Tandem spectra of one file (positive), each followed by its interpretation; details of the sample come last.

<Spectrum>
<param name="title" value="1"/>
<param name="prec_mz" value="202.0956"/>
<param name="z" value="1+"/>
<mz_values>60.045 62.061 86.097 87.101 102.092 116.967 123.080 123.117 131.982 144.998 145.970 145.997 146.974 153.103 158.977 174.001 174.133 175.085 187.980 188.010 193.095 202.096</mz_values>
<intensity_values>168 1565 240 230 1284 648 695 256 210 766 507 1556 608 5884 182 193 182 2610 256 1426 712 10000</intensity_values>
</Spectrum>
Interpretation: Losses from the precursor: HCN to 175.085. Fragments with one fitting formula: 153.103 C8H13N2O+. No confident formula. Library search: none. tR 236 s.

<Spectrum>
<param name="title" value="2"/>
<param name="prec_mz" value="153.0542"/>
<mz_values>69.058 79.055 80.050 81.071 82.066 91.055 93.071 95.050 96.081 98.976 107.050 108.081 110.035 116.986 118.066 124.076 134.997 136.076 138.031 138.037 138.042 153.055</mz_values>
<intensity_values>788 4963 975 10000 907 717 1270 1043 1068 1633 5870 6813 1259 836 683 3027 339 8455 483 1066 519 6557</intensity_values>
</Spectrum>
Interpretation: Losses from the precursor: CH2O2 to 107.050. Fragments with one fitting formula: 118.066 C8H8N+, 110.035 C4H4N3O+, 107.050 C7H7O+, 95.050 C6H7O+, 93.071 C7H9+, 91.055 C7H7+, 81.071 C6H9+, 80.050 C5H6N+, 79.055 C6H7+. No confident formula. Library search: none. tR 271 s.

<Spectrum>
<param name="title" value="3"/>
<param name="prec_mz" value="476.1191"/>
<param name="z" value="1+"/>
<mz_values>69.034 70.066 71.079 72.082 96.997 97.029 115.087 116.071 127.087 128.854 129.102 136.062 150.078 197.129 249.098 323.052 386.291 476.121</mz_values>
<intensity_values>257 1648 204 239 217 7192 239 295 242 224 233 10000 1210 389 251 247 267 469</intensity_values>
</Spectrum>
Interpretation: Fragments with one fitting formula: 150.078 C6H8N5+, 136.062 C5H6N5+, 97.029 C5H5O2+. Possible markers: 136.062 (protonated adenine). Ranked ion formulas (unconfirmed): C16H23N5O10P+ 0.36; C21H19N5NaO7+ 0.10. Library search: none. tR 319 s.

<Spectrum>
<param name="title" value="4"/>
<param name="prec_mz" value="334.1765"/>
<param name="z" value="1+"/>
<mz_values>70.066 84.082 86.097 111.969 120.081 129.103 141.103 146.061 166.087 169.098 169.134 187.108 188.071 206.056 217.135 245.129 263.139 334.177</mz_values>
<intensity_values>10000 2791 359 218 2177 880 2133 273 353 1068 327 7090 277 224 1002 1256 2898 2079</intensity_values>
<ann>"C4H8N+" "C5H10N+" "" "" "C8H10N+" "C6H13N2O+" "C7H13N2O+ (loss of C10H11NO3)" "" "" "C8H13N2O2+ (loss of C9H11NO2)" "" "C8H15N2O3+ (loss of C9H9NO)" "" "" "C13H17N2O+ (loss of C4H7NO3)" "C14H17N2O2+ (loss of C3H7NO2)" "C14H19N2O3+ (loss of C3H5NO)" "C17H24N3O4+ (precursor)"</ann>
</Spectrum>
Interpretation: [M+H]+ of C17H23N3O4; probably Phe-Pro-Ala, CC(NC(=O)C1CCCN1C(=O)C(N)Cc1ccccc1)C(=O)O or a near isomer. Class: Polypeptides. tR 305 s.
Structure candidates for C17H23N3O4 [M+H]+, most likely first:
  0.74 Phe-Pro-Ala, CC(NC(=O)C1CCCN1C(=O)C(N)Cc1ccccc1)C(=O)O
  0.26 not listed

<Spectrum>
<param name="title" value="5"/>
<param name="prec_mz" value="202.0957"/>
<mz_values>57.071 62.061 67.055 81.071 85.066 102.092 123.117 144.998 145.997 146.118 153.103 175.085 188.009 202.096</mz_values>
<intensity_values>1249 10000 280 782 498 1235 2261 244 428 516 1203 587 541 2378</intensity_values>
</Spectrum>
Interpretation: Fragments with one fitting formula: 153.103 C8H13N2O+, 123.117 C9H15+, 81.071 C6H9+. No confident formula. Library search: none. tR 278 s.

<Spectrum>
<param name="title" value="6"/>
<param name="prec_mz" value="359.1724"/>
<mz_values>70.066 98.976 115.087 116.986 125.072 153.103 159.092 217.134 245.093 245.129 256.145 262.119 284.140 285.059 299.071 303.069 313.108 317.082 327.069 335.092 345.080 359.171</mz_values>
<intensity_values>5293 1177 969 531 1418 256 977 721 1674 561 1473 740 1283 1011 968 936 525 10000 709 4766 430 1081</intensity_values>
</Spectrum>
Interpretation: Ion formula C18H23N4O4+; adduct and structure open. tR 268 s.

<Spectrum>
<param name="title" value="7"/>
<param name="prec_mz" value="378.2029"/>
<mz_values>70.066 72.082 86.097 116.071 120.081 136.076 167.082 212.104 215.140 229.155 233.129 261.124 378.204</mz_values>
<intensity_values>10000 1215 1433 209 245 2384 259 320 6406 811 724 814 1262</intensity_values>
<ann>"C4H8N+" "C4H10N+" "C5H12N+" "" "" "C8H10NO+" "" "" "C10H19N2O3+ (loss of C9H9NO2)" "C11H21N2O3+ (loss of C8H7NO2)" "C13H17N2O2+ (loss of C6H11NO3)" "C14H17N2O3+ (loss of C5H11NO2)" "C19H28N3O5+ (precursor)"</ann>
</Spectrum>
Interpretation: Tentatively Tyr-Pro-Val, CC(C)C(NC(=O)C1CCCN1C(=O)C(N)Cc1ccc(O)cc1)C(=O)O or a related isomer (C19H27N3O5, [M+H]+). Class: Carboxylic acids and derivatives. tR 329 s.
Structure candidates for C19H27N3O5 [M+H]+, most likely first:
  0.69 Tyr-Pro-Val, CC(C)C(NC(=O)C1CCCN1C(=O)C(N)Cc1ccc(O)cc1)C(=O)O
  0.31 not listed

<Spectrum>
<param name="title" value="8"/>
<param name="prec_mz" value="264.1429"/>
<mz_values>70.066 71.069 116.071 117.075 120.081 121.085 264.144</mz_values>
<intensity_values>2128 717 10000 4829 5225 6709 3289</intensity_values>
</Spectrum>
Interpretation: Fragments with one fitting formula: 120.081 C8H10N+, 116.071 C5H10NO2+. Possible markers: 120.081 (phenylalanine immonium). No confident formula. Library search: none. tR 334 s.

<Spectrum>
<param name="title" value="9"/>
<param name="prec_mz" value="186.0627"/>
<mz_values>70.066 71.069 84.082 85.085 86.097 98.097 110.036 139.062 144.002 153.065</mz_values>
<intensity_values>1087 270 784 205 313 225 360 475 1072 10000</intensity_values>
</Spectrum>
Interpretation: No confident formula. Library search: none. tR 249 s.

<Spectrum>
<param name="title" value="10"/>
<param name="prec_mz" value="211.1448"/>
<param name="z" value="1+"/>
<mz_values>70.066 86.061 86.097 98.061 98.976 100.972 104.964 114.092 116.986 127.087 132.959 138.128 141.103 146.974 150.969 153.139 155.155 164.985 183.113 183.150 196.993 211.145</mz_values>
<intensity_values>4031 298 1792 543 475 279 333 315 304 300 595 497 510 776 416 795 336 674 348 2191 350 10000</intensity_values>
<ann>"C4H8N+ (loss of C7H11NO2)" "C4H8NO+ (loss of C7H11NO)" "C5H12N+ (loss of C6H7NO2)" "C5H8NO+ (loss of C6H11NO)" "" "" "" "C6H12NO+ (loss of C5H7NO)" "" "C6H11N2O+ (loss of C5H8O)" "" "C9H16N+ (loss of C2H3NO2)" "C7H13N2O+ (loss of C4H6O)" "" "" "C9H17N2+ (loss of C2H2O2)" "C9H19N2+ (loss of C2O2)" "" "C9H15N2O2+ (loss of C2H4)" "C10H19N2O+ (loss of CO)" "" "C11H19N2O2+ (precursor)"</ann>
</Spectrum>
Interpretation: Tentatively Cyclo(proline-leucine), CC(C)CC1NC(=O)C2CCCN2C1=O or a related isomer (C11H18N2O2, [M+H]+). Class: Carboxylic acids and derivatives. tR 316 s.
Structure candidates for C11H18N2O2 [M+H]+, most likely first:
  0.58 Cyclo(proline-leucine), CC(C)CC1NC(=O)C2CCCN2C1=O
  0.42 not listed

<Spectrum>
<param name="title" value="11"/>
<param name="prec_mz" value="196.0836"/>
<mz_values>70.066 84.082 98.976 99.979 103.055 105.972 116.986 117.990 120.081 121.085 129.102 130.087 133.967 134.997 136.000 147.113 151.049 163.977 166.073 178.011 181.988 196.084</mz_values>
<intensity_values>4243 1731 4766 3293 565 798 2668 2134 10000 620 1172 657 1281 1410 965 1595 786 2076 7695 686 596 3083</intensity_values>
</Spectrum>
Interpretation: Losses from the precursor: CH2O to 166.073. Fragments with one fitting formula: 166.073 C6H8N5O+, 147.113 C6H15N2O2+, 130.087 C6H12NO2+, 129.102 C6H13N2O+, 120.081 C8H10N+, 103.055 C8H7+. Possible markers: 120.081 (phenylalanine immonium). No confident formula. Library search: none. tR 279 s.

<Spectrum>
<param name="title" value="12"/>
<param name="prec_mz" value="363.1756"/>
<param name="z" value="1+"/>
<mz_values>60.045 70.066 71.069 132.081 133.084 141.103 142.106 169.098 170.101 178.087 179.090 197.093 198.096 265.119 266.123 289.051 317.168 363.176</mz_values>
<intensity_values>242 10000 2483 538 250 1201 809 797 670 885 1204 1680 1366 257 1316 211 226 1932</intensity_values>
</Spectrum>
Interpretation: Best ion formula, uncertain: C18H24N3O5+. The selected precursor is its M+1 isotope peak. tR 310 s.

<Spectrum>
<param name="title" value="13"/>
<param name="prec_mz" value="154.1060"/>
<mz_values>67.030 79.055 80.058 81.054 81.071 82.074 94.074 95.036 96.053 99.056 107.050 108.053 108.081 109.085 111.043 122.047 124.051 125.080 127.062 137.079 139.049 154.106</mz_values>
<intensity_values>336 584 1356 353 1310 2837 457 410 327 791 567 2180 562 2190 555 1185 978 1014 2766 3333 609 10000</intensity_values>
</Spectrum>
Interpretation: Losses from the precursor: NH3 to 137.079, CH3NO to 109.085. No confident formula. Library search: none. tR 271 s.

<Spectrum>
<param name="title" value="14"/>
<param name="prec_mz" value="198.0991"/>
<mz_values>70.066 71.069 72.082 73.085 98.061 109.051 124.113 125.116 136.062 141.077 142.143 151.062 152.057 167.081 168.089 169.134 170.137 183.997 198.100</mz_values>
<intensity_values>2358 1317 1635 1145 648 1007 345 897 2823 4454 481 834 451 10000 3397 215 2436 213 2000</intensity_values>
<ann>"C4H8N+ (loss of C3H4N4O2)" "" "C4H10N+ (loss of C3H2N4O2)" "" "C5H8NO+ (loss of C2H4N4O)" "C4H5N4+ (loss of C3H7NO2)" "" "" "C5H6N5+ (loss of C2H6O2)" "C5H9N4O+ (loss of C2H3NO)" "" "C6H7N4O+ (loss of CH5NO)" "C5H6N5O+ (loss of C2H6O)" "C6H9N5O+•" "C6H10N5O+ (loss of CH2O)" "" "" "" "C7H12N5O2+ (precursor)"</ann>
</Spectrum>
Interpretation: C7H12N5O2+; most likely C7H11N5O2 as [M+H]+. No structure assigned. tR 211 s.

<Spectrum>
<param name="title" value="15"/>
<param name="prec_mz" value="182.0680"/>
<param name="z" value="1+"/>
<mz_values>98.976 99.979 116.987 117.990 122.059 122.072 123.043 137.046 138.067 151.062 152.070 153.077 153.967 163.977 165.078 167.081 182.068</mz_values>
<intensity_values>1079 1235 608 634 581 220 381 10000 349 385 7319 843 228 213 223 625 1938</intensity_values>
<ann>"" "" "" "" "" "" "" "C5H5N4O+ (loss of CH3NO)" "" "" "" "" "" "" "" "" "C6H8N5O2+ (precursor)"</ann>
</Spectrum>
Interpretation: Best ion formula, uncertain: C6H8N5O2+. tR 231 s.

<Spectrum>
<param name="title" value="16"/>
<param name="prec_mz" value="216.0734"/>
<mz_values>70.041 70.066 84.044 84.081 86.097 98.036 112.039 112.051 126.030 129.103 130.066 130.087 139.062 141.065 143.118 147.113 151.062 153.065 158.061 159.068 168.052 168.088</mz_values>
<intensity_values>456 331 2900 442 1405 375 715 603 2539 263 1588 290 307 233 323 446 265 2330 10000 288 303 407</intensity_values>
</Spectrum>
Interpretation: Fragments with one fitting formula: 112.051 C4H6N3O+. No confident formula. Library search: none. tR 286 s.

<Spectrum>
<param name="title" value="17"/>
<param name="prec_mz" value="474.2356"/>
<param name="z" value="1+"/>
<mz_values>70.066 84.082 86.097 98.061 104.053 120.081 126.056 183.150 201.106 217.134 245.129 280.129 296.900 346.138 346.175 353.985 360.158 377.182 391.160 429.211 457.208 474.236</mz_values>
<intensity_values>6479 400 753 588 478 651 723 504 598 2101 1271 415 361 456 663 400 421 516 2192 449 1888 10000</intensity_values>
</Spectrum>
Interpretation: Losses from the precursor: NH3 to 457.208. Fragments with one fitting formula: 126.056 C6H8NO2+, 120.081 C8H10N+, 98.061 C5H8NO+, 86.097 C5H12N+. No confident formula. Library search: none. tR 300 s.

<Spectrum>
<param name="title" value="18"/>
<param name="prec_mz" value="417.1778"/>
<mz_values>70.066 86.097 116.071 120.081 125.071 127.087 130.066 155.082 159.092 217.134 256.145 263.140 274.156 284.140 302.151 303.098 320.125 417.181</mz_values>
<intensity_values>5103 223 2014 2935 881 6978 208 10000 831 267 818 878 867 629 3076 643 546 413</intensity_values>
<ann>"C4H8N+" "" "C5H10NO2+" "C8H10N+" "C6H9N2O+" "C6H11N2O+" "" "C7H11N2O2+" "C10H11N2+" "" "C15H18N3O+ (loss of C5H7NO5)" "C14H19N2O3+ (loss of C6H6N2O3)" "C15H20N3O2+ (loss of C5H5NO4)" "C16H18N3O2+ (loss of C4H7NO4)" "C16H20N3O3+ (loss of C4H5NO3)" "C15H15N2O5+ (loss of C5H10N2O)" "C15H18N3O5+ (loss of C5H7NO)" "C20H25N4O6+ (precursor)"</ann>
</Spectrum>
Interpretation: Best ion formula, uncertain: C20H25N4O6+. This spectrum alone may not be enough to confirm it. tR 286 s.
Structure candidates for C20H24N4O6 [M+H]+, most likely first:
  0.30 O=C(O)CC(NC(=O)C(Cc1c[nH]c2ccccc12)NC(=O)C1CCCN1)C(=O)O
  0.70 not listed

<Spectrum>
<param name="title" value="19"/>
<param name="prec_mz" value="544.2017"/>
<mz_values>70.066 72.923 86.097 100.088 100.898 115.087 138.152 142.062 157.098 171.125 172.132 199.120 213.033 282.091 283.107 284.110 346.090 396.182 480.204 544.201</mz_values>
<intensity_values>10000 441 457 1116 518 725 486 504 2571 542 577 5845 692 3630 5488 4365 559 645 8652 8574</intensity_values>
<ann>"C4H8N+" "" "C5H12N+" "C4H10N3+" "" "C5H11N2O+" "" "C5H8N3O2+" "C7H13N2O2+" "C7H15N4O+" "" "C8H15N4O2+" "" "" "" "" "C13H20N3O4S2+ (loss of C8H14N4O2)" "C16H26N7O3S+ (loss of C5H8O3S)" "C20H30N7O5S+ (loss of CH4OS)" "C21H34N7O6S2+ (precursor)"</ann>
</Spectrum>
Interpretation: C21H34N7O6S2+; most likely C21H33N7O6S2 as [M+H]+. No structure assigned. tR 307 s.
Structure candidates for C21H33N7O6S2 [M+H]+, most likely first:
  0.19 CC(=O)NC(CCCN=C(N)N)C(=O)N1CCCC1c1nc(C(=O)NC(CCS(C)=O)C(=O)O)cs1 (in silico)
  0.81 not listed

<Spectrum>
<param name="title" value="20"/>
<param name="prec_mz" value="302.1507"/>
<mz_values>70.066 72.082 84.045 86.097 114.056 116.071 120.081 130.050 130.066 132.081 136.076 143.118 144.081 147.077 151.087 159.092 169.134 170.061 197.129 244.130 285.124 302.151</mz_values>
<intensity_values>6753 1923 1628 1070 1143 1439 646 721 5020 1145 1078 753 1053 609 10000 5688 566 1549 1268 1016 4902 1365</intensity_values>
<ann>"C4H8N+" "C4H10N+" "C4H6NO+" "C5H12N+" "C5H8NO2+ (loss of C11H12N2O)" "C5H10NO2+ (loss of C11H10N2O)" "C8H10N+ (loss of C8H10N2O3)" "C5H8NO3+ (loss of C11H12N2)" "C9H8N+ (loss of C7H12N2O3)" "C9H10N+ (loss of C7H10N2O3)" "C8H10NO+ (loss of C8H10N2O2)" "C7H15N2O+ (loss of C9H5NO2)" "C10H10N+ (loss of C6H10N2O3)" "C5H11N2O3+ (loss of C11H9N)" "C8H11N2O+ (loss of C8H9NO2)" "C10H11N2+ (loss of C6H9NO3)" "" "C11H8NO+ (loss of C5H12N2O2)" "C10H17N2O2+ (loss of C6H3NO)" "" "C16H17N2O3+ (loss of NH3)" "C16H20N3O3+ (precursor)"</ann>
</Spectrum>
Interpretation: [M+H]+ of C16H19N3O3; probably trp-pro, NC(Cc1c[nH]c2ccccc12)C(=O)N1CCCC1C(=O)O or a near isomer. tR 335 s.
Structure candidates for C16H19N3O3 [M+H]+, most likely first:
  0.35 trp-pro, NC(Cc1c[nH]c2ccccc12)C(=O)N1CCCC1C(=O)O
  0.65 not listed

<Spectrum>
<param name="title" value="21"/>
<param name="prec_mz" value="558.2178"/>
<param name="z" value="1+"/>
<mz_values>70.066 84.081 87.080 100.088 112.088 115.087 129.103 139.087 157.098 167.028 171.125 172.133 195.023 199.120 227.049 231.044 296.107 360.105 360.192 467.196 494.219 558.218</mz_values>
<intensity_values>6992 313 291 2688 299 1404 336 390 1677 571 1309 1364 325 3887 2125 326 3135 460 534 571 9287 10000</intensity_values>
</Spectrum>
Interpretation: Fragments with one fitting formula: 171.125 C7H15N4O+, 157.098 C7H13N2O2+, 115.087 C5H11N2O+, 100.088 C4H10N3+. No confident formula. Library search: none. tR 326 s.

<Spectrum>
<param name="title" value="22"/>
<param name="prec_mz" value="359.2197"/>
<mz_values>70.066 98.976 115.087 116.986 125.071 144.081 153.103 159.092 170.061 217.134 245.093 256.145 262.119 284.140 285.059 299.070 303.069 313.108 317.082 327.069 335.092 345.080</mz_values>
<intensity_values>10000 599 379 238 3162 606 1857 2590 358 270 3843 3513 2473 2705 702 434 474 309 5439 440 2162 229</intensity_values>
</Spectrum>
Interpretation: Fragments with one fitting formula: 159.092 C10H11N2+, 153.103 C8H13N2O+, 144.081 C10H10N+, 125.071 C6H9N2O+. Possible markers: 159.092 (tryptophan immonium). No confident formula. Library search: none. tR 274 s.

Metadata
Source: Pseudomonas plecoglossicida
Mass spectrometer: Q Exactive
Study design: Soil bacterial isolates from a citizen-science antibiotic discovery project were grown and extracted for LC-MS/MS. The dataset was used to mine non-ribosomal peptides by matching spectra to genomes. Runs are one per strain plus blanks or controls, with no treatment groups.
Preparation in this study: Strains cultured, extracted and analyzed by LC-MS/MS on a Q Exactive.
Strain: YNA158
Study: Tiny Earth JGI strains Batch 1
